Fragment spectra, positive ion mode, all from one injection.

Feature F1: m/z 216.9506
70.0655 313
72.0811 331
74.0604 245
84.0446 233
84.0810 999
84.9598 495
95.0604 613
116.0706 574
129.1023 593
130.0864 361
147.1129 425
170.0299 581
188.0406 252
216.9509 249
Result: Unknown. It comes off at 0.3 min.

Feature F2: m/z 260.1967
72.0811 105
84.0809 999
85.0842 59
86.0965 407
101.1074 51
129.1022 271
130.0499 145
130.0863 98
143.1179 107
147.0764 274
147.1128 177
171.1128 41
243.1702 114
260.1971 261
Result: [M+H]+ of C12H25N3O3; probably H-Lys-Leu-OH, CC(C)CC(NC(=O)C(N)CCCCN)C(=O)O or a near isomer. Likely class: Carboxylic acids and derivatives. It comes off at 0.4 min.
Peak assignments: 72.0811: C4H10N+ | 84.0809: C5H10N+ | 86.0965: C5H12N+ | 101.1074: C5H13N2+ | 129.1022: C6H13N2O+ | 130.0499: C5H8NO3+ | 130.0863: C6H12NO2+ | 143.1179: C7H15N2O+ | 147.0764: C5H11N2O3+ | 147.1128: C6H15N2O2+ | 171.1128: C8H15N2O2+ loss of C4H11NO | 243.1702: C12H23N2O3+ loss of NH3 | 260.1971: C12H26N3O3+ (precursor)
Ranked candidates for C12H25N3O3 [M+H]+: Lysyl-Isoleucine, CCC(C)C(NC(=O)C(N)CCCCN)C(=O)O: 0.09 | isoleucyl-lysine, CCC(C)C(N)C(=O)NC(CCCCN)C(=O)O: 0.05 | H-Lys-Leu-OH, CC(C)CC(NC(=O)C(N)CCCCN)C(=O)O: 0.05 | 6-amino-2-(2-aminohexanoylamino)hexanoic acid, CCCCC(N)C(=O)NC(CCCCN)C(=O)O: 0.03 | other: 0.78

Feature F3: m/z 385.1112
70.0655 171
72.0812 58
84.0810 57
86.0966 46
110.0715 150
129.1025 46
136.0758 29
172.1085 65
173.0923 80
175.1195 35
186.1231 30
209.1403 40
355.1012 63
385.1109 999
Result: Neutral losses: CH2O to 355.1012. Small ions: 86.0966 C5H12N+, 84.0810 C5H10N+, 72.0812 C4H10N+, 70.0655 C4H8N+. Formula candidates: C11H22N4O9P+ 0.15. It comes off at 0.5 min.

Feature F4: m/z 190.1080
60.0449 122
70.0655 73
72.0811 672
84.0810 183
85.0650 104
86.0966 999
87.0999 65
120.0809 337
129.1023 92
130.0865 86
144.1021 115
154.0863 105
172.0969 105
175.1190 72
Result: Ion formula C8H16NO4+; adduct and structure open. A better scan would help confirm this. It comes off at 0.5 min.
Peak assignments: 60.0449: C2H6NO+ | 70.0655: C4H8N+ | 72.0811: C4H10N+ | 84.0810: C5H10N+ | 85.0650: C5H9O+ | 86.0966: C5H12N+ | 130.0865: C6H12NO2+ loss of C2H4O2 | 144.1021: C7H14NO2+ loss of CH2O2 | 154.0863: C8H12NO2+ loss of 2 H2O | 172.0969: C8H14NO3+ loss of H2O

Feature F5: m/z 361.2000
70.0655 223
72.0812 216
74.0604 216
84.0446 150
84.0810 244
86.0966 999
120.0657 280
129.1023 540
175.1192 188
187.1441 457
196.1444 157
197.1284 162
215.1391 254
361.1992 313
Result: Small ions: 120.0657 C4H10NO3+, 86.0966 C5H12N+, 84.0810 C5H10N+, 84.0446 C4H6NO+, 74.0604 C3H8NO+, 72.0812 C4H10N+, 70.0655 C4H8N+. It comes off at 0.5 min.

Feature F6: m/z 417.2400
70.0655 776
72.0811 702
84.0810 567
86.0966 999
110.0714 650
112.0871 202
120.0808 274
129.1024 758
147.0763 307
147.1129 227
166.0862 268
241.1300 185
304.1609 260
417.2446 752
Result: Small ions: 147.1129 C6H15N2O2+, 147.0763 C5H11N2O3+, 120.0808 C8H10N+, 86.0966 C5H12N+, 84.0810 C5H10N+, 72.0811 C4H10N+, 70.0655 C4H8N+. It comes off at 0.5 min.

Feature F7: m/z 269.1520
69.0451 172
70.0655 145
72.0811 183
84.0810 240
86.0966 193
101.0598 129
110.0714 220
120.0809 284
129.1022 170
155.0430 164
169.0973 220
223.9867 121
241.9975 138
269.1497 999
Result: Small ions: 120.0809 C8H10N+, 86.0966 C5H12N+, 84.0810 C5H10N+, 72.0811 C4H10N+, 70.0655 C4H8N+, 69.0451 C3H5N2+. It comes off at 0.6 min.

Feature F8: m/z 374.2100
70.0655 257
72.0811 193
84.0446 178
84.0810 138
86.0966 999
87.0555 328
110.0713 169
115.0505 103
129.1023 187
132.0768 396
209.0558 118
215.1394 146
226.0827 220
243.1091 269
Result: Small ions: 87.0555 C3H7N2O+, 86.0966 C5H12N+, 84.0810 C5H10N+, 84.0446 C4H6NO+, 72.0811 C4H10N+, 70.0655 C4H8N+. Formula candidates: C17H32N3O4S+ 0.10. It comes off at 0.7 min.

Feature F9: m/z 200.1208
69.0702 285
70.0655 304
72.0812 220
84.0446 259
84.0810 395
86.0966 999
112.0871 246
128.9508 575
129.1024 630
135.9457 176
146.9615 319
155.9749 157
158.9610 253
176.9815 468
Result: Small ions: 86.0966 C5H12N+, 84.0810 C5H10N+, 72.0812 C4H10N+, 70.0655 C4H8N+, 69.0702 C5H9+. It comes off at 0.8 min.

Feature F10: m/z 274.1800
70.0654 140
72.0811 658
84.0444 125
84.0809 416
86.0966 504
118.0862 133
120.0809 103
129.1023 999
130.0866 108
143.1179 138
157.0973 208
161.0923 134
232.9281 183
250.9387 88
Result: Small ions: 130.0866 C6H12NO2+, 120.0809 C8H10N+, 118.0862 C5H12NO2+, 86.0966 C5H12N+, 84.0809 C5H10N+, 84.0444 C4H6NO+, 72.0811 C4H10N+, 70.0654 C4H8N+. It comes off at 0.8 min.

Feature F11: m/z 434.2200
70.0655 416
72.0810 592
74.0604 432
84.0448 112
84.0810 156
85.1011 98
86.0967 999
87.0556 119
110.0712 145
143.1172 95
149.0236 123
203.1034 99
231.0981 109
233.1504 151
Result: Small ions: 87.0556 C3H7N2O+, 86.0967 C5H12N+, 85.1011 C6H13+, 84.0810 C5H10N+, 84.0448 C4H6NO+, 74.0604 C3H8NO+, 72.0810 C4H10N+, 70.0655 C4H8N+. It comes off at 0.9 min.

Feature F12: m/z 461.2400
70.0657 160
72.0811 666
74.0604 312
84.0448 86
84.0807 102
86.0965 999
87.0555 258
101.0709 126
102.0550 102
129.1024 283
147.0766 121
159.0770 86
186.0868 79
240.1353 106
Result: Small ions: 147.0766 C5H11N2O3+, 102.0550 C4H8NO2+, 101.0709 C4H9N2O+, 87.0555 C3H7N2O+, 86.0965 C5H12N+, 84.0807 C5H10N+, 84.0448 C4H6NO+, 74.0604 C3H8NO+, 72.0811 C4H10N+, 70.0657 C4H8N+. Formula candidates: C23H33N4O6+ 0.10. It comes off at 0.9 min.

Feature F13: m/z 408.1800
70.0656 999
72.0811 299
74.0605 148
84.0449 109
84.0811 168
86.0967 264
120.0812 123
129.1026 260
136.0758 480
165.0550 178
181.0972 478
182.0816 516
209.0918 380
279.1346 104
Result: Tentatively Glu-Pro-Tyr, NC(CCC(=O)O)C(=O)N1CCCC1C(=O)NC(Cc1ccc(O)cc1)C(=O)O or a related isomer (C19H25N3O7, [M+H]+). It comes off at 0.9 min.
Peak assignments: 70.0656: C4H8N+ | 72.0811: C4H10N+ | 74.0605: C3H8NO+ | 84.0449: C4H6NO+ | 84.0811: C5H10N+ | 86.0967: C5H12N+ | 120.0812: C8H10N+ | 129.1026: C6H13N2O+ | 136.0758: C8H10NO+ | 165.0550: C9H9O3+ | 181.0972: C9H13N2O2+ | 182.0816: C9H12NO3+ | 209.0918: C10H13N2O3+ | 279.1346: C14H19N2O4+
Ranked candidates for C19H25N3O7 [M+H]+: Glu-Pro-Tyr, NC(CCC(=O)O)C(=O)N1CCCC1C(=O)NC(Cc1ccc(O)cc1)C(=O)O: 0.65 | other: 0.35

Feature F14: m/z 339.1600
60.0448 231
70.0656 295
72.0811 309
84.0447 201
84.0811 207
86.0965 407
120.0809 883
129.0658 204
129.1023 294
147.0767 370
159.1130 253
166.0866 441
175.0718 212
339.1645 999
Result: Small ions: 129.0658 C5H9N2O2+, 120.0809 C8H10N+, 86.0965 C5H12N+, 84.0811 C5H10N+, 84.0447 C4H6NO+, 72.0811 C4H10N+, 70.0656 C4H8N+, 60.0448 C2H6NO+. Formula candidates: C13H27N2O6S+ 0.18; C14H23N6O2S+ 0.13. It comes off at 1.0 min.

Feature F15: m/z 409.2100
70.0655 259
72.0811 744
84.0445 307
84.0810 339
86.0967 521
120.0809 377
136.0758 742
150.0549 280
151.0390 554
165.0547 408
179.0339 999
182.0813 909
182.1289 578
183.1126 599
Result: Tentatively Leu-Asn-Tyr, CC(C)CC(N)C(=O)NC(CC(N)=O)C(=O)NC(Cc1ccc(O)cc1)C(=O)O or a related isomer (C19H28N4O6, [M+H]+). Likely class: Polypeptides. It comes off at 1.2 min.
Peak assignments: 70.0655: C4H8N+ | 72.0811: C4H10N+ | 84.0445: C4H6NO+ | 84.0810: C5H10N+ | 86.0967: C5H12N+ | 120.0809: C8H10N+ | 136.0758: C8H10NO+ | 150.0549: C8H8NO2+ | 151.0390: C8H7O3+ | 165.0547: C9H9O3+ | 179.0339: C9H7O4+ | 182.0813: C9H12NO3+ | 182.1289: C9H16N3O+ | 183.1126: C9H15N2O2+

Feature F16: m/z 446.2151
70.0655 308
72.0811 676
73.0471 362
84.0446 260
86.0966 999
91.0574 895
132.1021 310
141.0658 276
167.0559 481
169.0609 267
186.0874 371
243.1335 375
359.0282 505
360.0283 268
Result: Small ions: 141.0658 C6H9N2O2+, 86.0966 C5H12N+, 84.0446 C4H6NO+, 72.0811 C4H10N+, 70.0655 C4H8N+. It comes off at 1.2 min.

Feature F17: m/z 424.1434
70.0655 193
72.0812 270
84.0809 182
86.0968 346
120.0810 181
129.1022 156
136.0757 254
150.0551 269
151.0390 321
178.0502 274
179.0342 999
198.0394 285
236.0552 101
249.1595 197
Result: Tentative composition C16H26NO12+. It comes off at 1.2 min.
Peak assignments: 70.0655: C4H8N+ | 72.0812: C4H10N+ | 84.0809: C5H10N+ | 86.0968: C5H12N+ | 120.0810: C8H10N+ | 136.0757: C8H10NO+ | 150.0551: C8H8NO2+ | 151.0390: C8H7O3+ | 178.0502: C9H8NO3+ | 179.0342: C9H7O4+ | 198.0394: C8H8NO5+

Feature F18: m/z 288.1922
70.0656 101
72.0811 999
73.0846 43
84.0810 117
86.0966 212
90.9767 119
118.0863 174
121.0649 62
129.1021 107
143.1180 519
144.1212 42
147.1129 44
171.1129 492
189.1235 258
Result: Tentatively Val-Ala-Val, CC(NC(=O)C(N)C(C)C)C(=O)NC(C(=O)O)C(C)C or a related isomer (C13H25N3O4, [M+H]+). Likely class: Polypeptides. It comes off at 1.2 min.
Peak assignments: 70.0656: C4H8N+ | 72.0811: C4H10N+ | 84.0810: C5H10N+ | 86.0966: C5H12N+ | 118.0863: C5H12NO2+ | 121.0649: C8H9O+ | 129.1021: C6H13N2O+ | 143.1180: C7H15N2O+ | 147.1129: C6H15N2O2+ | 171.1129: C8H15N2O2+ | 189.1235: C8H17N2O3+ loss of C5H9NO
Ranked candidates for C13H25N3O4 [M+H]+: Val-Ala-Val, CC(NC(=O)C(N)C(C)C)C(=O)NC(C(=O)O)C(C)C: 0.52 | other: 0.48

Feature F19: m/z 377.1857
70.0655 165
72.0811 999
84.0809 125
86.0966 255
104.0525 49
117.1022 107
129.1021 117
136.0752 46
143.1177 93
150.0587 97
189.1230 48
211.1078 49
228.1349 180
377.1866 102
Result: Likely formula C15H28N4O5S ([M+H]+, ion C15H29N4O5S+). A better scan would help confirm this. It comes off at 1.3 min.
Peak assignments: 70.0655: C4H8N+ | 72.0811: C4H10N+ | 84.0809: C5H10N+ | 86.0966: C5H12N+ | 104.0525: C4H10NS+ | 117.1022: C5H13N2O+ | 129.1021: C6H13N2O+ | 136.0752: C8H10NO+ | 143.1177: C7H15N2O+ | 150.0587: C5H12NO2S+ | 189.1230: C8H17N2O3+ | 211.1078: C10H15N2O3+ | 228.1349: C10H18N3O3+ | 377.1866: C15H29N4O5S+ (precursor)

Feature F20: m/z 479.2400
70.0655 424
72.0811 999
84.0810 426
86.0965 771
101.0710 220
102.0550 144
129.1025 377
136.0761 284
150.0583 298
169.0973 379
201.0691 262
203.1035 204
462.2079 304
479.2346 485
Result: Small ions: 136.0761 C8H10NO+, 102.0550 C4H8NO2+, 101.0710 C4H9N2O+, 86.0965 C5H12N+, 84.0810 C5H10N+, 72.0811 C4H10N+, 70.0655 C4H8N+. It comes off at 1.5 min.

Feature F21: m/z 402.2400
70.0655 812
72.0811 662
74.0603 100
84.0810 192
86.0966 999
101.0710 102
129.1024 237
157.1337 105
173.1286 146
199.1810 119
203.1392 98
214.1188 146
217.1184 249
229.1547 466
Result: Small ions: 101.0710 C4H9N2O+, 86.0966 C5H12N+, 84.0810 C5H10N+, 74.0603 C3H8NO+, 72.0811 C4H10N+, 70.0655 C4H8N+. Formula candidates: C22H32N3O4+ 0.10. It comes off at 1.6 min.

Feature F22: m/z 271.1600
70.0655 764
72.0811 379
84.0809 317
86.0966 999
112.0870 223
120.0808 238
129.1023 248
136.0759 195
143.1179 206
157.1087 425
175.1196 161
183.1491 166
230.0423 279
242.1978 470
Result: Small ions: 120.0808 C8H10N+, 86.0966 C5H12N+, 84.0809 C5H10N+, 72.0811 C4H10N+, 70.0655 C4H8N+. It comes off at 1.6 min.

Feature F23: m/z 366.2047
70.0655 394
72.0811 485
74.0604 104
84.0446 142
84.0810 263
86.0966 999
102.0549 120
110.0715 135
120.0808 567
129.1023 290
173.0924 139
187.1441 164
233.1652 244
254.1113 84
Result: Tentative composition C18H28N3O5+. A better scan would help confirm this. It comes off at 1.7 min.
Peak assignments: 70.0655: C4H8N+ | 72.0811: C4H10N+ | 74.0604: C3H8NO+ | 84.0446: C4H6NO+ | 84.0810: C5H10N+ | 86.0966: C5H12N+ | 102.0549: C4H8NO2+ | 110.0715: C5H8N3+ | 120.0808: C8H10N+ | 129.1023: C6H13N2O+ | 173.0924: C7H13N2O3+ | 187.1441: C9H19N2O2+ | 233.1652: C14H21N2O+
Ranked candidates for C18H27N3O5 [M+H]+: Phe-Ile-Ser, CCC(C)C(NC(=O)C(N)Cc1ccccc1)C(=O)NC(CO)C(=O)O: 0.09 | Phe-Leu-Ser, CC(C)CC(NC(=O)C(N)Cc1ccccc1)C(=O)NC(CO)C(=O)O: 0.09 | other: 0.82

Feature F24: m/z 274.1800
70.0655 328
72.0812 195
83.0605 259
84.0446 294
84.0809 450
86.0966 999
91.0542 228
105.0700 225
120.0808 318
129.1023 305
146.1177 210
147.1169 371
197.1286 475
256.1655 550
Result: Small ions: 147.1169 C11H15+, 120.0808 C8H10N+, 105.0700 C8H9+, 91.0542 C7H7+, 86.0966 C5H12N+, 84.0809 C5H10N+, 84.0446 C4H6NO+, 83.0605 C4H7N2+, 72.0812 C4H10N+, 70.0655 C4H8N+. It comes off at 1.7 min.

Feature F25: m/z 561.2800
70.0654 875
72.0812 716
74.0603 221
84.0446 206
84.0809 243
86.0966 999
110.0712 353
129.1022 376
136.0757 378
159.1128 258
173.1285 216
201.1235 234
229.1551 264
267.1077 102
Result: Small ions: 86.0966 C5H12N+, 84.0809 C5H10N+, 84.0446 C4H6NO+, 74.0603 C3H8NO+, 72.0812 C4H10N+, 70.0654 C4H8N+. It comes off at 1.8 min.

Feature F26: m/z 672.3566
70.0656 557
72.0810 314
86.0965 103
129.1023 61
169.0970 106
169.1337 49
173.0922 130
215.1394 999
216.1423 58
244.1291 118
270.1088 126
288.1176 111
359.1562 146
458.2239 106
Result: Small ions: 86.0965 C5H12N+, 72.0810 C4H10N+, 70.0656 C4H8N+. It comes off at 1.9 min.

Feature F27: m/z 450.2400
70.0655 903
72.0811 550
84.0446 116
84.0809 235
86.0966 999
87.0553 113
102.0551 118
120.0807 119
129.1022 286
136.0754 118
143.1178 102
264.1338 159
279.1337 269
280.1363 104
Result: Small ions: 120.0807 C8H10N+, 102.0551 C4H8NO2+, 87.0553 C3H7N2O+, 86.0966 C5H12N+, 84.0809 C5H10N+, 84.0446 C4H6NO+, 72.0811 C4H10N+, 70.0655 C4H8N+. Formula candidates: C26H32N3O4+ 0.09. It comes off at 1.9 min.

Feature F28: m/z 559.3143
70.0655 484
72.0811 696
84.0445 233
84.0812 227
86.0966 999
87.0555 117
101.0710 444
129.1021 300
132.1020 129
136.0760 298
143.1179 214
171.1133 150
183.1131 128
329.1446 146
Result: Small ions: 136.0760 C8H10NO+, 101.0710 C4H9N2O+, 87.0555 C3H7N2O+, 86.0966 C5H12N+, 84.0812 C5H10N+, 84.0445 C4H6NO+, 72.0811 C4H10N+, 70.0655 C4H8N+. It comes off at 2.0 min.

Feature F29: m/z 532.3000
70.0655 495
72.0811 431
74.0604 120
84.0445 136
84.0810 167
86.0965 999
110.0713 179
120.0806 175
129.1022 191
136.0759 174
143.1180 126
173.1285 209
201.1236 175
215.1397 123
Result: Tentative composition C23H42N5O9+. It comes off at 2.1 min.
Peak assignments: 70.0655: C4H8N+ | 72.0811: C4H10N+ | 74.0604: C3H8NO+ | 84.0445: C4H6NO+ | 84.0810: C5H10N+ | 86.0965: C5H12N+ | 110.0713: C5H8N3+ | 120.0806: C8H10N+ | 129.1022: C6H13N2O+ | 136.0759: C8H10NO+ | 143.1180: C7H15N2O+ | 173.1285: C8H17N2O2+ | 201.1236: C9H17N2O3+ | 215.1397: C10H19N2O3+

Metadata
Species: Rattus norvegicus
Acquired on: Q Exactive
This injection: material: feces
Title: ONR RatStudy
